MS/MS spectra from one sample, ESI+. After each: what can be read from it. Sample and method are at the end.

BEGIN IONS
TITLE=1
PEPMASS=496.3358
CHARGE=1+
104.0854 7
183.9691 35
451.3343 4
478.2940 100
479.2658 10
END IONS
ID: Best ion formula, uncertain: C24H51NO7P+. Much of the strong signal is not assigned to this ion. RT = 1735 s

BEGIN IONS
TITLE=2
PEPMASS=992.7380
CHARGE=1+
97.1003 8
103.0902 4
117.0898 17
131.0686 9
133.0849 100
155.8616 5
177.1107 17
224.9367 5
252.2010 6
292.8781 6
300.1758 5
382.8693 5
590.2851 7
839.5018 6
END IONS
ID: Fragments with one fitting formula: 133.0849 C6H13O3+, 97.1003 C7H13+. Possible markers: 133.0849 (polyethylene glycol unit). No confident formula. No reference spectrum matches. RT = 1740 s

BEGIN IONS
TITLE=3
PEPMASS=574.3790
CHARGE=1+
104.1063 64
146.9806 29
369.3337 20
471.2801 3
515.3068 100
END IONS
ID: Precursor loses C3H9N to 515.3068. Ranked ion formulas (unconfirmed): C28H58NNaO7P+, score 0.86. Top candidate: [M+Na]+ of C28H58NO7P. Under C28H58NNaO7P+: peaks explained: 515.3068 C25H49NaO7P+, 369.3337 C23H45O3+, 146.9806 C2H5NaO4P+, 104.1063 C5H14NO+. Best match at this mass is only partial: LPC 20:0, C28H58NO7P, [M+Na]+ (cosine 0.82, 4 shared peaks). RT = 1746 s

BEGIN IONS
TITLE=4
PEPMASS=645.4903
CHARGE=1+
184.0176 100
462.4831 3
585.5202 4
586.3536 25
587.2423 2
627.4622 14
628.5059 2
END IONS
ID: Best ion formula, uncertain: C35H70N2O6P+. RT = 1840 s

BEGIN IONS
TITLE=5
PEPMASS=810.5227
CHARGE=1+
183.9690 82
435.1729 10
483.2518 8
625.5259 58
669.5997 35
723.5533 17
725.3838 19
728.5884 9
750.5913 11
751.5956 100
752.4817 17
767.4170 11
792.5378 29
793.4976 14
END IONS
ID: Best ion formula, uncertain: C44H77NO10P+. This scan alone may not settle the call. Much of the strong signal is not assigned to this ion. RT = 1856 s

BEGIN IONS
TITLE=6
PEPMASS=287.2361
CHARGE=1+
105.0692 5 C8H9+ (loss of C12H22O)
117.0691 4 C9H9+ (loss of C11H22O)
131.0846 6 C10H11+ (loss of C10H20O)
145.1001 3 C11H13+ (loss of C9H18O)
157.1000 4 C12H13+ (loss of C8H18O)
161.0949 5 C11H13O+ (loss of C9H18)
171.1155 6 C13H15+ (loss of C7H16O)
175.1105 4 C12H15O+ (loss of C8H16)
177.0662 15
185.1311 3 C14H17+ (loss of C6H14O)
230.1633 4
243.2088 7 C18H27+ (loss of C2H4O)
269.2244 17 C20H29+ (loss of H2O)
287.2347 100 C20H31O+ precursor
END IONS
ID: Tentatively the lipid FA 20:4 (C20H32O2, [M+H-H2O]+). RT = 1884 s

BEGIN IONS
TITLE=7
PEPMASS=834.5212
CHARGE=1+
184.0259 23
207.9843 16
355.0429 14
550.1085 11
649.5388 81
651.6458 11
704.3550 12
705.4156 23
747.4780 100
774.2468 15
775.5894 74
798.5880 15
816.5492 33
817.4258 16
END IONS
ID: Best ion formula, uncertain: C46H77NO10P+. RT = 1892 s

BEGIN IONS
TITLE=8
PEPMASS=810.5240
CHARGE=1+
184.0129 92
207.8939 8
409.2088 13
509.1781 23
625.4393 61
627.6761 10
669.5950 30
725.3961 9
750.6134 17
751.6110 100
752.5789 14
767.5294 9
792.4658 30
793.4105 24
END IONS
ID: Best ion formula, uncertain: C44H77NO10P+. This scan alone may not settle the call. Much of the strong signal is not assigned to this ion. RT = 1919 s

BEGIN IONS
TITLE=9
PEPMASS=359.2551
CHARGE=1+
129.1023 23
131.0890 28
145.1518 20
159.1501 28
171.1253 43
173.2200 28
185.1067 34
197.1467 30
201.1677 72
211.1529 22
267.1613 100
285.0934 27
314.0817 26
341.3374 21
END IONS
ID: No confident formula. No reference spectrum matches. RT = 1930 s

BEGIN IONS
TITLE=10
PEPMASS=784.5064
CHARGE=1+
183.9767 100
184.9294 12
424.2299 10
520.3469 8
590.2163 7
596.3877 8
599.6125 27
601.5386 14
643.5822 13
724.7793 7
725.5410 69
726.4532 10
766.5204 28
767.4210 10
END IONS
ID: Best ion formula, uncertain: C42H75NO10P+. This scan alone may not settle the call. RT = 1938 s

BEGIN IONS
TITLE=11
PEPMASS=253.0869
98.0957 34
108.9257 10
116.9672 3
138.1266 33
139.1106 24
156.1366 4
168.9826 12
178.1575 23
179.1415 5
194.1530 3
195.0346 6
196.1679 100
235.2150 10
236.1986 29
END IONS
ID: No confident formula. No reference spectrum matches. RT = 1954 s

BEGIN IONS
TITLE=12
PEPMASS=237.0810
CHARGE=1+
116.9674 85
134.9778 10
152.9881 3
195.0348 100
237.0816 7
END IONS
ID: Probably not a sample metabolite as such: calcium adduct ion, CaC8H21O3S+. RT = 2000 s

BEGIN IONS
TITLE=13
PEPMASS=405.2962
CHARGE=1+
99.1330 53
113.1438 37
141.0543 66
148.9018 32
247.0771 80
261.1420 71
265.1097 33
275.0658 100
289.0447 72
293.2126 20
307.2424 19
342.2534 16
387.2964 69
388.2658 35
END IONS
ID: Best ion formula, uncertain: C25H41O4+. This scan alone may not settle the call. Much of the strong signal is not assigned to this ion. RT = 2013 s

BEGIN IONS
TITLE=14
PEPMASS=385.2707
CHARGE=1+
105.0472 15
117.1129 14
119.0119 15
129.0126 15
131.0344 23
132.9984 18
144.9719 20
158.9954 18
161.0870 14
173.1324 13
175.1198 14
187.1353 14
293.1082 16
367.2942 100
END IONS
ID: Composition C25H37O3+; not identified further. This scan alone may not settle the call. Much of the strong signal is not assigned to this ion. RT = 2054 s

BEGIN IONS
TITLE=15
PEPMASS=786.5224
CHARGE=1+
183.9765 100
184.8152 4
483.0826 3
524.4857 3
601.5767 26 C40H75NO2+•
603.4625 5
645.5171 15 C37H74O6P+ (loss of C5H3NO4)
663.5156 2
712.4642 2
726.8304 2
727.5424 12
728.4723 2
768.5997 6
769.3652 4
END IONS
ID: Best ion formula, uncertain: C42H77NO10P+. This scan alone may not settle the call. RT = 2062 s

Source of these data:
Organism or sample type: Mus musculus
Preparation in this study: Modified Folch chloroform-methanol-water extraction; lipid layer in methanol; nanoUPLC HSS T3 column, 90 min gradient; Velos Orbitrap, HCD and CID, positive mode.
Material: lung
Method: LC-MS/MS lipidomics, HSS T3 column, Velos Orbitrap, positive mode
Strain: C57BL/6J
Data set: Lipidomics reveals dramatic lipid compositional changes in the maturing postnatal lung
Repository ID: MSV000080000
